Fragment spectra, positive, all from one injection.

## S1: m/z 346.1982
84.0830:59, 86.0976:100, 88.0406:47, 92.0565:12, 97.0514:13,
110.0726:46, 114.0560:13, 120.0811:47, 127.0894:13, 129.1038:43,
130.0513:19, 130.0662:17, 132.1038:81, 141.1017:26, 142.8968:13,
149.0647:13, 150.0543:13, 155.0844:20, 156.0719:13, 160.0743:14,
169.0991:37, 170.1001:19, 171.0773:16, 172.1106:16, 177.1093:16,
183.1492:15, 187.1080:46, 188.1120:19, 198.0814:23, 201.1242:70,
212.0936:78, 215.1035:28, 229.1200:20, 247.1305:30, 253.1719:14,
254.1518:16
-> Likely formula C15H27N3O6 ([M+H]+, ion C15H28N3O6+). Elutes at 2.4 min.

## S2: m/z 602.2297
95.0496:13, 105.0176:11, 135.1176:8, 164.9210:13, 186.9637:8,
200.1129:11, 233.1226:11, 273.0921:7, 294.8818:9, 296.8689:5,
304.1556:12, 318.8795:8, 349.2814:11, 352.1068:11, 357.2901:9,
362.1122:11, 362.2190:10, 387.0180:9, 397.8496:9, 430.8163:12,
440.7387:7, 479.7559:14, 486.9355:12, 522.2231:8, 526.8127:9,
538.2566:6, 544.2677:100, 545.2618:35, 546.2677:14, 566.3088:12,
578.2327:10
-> Low-mass fragments fit 135.1176 C10H15+, 105.0176 C3H5O4+, 95.0496 C6H7O+. Formula: undetermined. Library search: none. Elutes at 4.8 min.

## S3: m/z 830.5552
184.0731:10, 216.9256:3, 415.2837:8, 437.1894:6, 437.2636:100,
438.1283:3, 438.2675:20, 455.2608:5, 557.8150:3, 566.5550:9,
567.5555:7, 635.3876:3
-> Tentative composition C44H81NO11P+. Elutes at 6.0 min.
Annotated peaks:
  m/z 437.2636 C21H42O7P+
  m/z 184.0731 C5H15NO4P+

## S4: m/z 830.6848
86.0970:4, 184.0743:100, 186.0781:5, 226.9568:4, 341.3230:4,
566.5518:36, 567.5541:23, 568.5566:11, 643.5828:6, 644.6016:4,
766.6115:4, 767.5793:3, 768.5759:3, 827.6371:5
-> Tentative composition C47H94N2O7P+. Elutes at 6.5 min.

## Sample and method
Species: Cutibacterium acnes
MS platform: maXis
Study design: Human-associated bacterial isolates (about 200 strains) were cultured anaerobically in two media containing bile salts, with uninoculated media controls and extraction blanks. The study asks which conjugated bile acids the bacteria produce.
Medium: fecal culture medium with bile salts
Time: 72 h anaerobic incubation
Material: bacterial culture
Strain: Propionibacterium acnes HL001PA1
Extract: methanol
Method: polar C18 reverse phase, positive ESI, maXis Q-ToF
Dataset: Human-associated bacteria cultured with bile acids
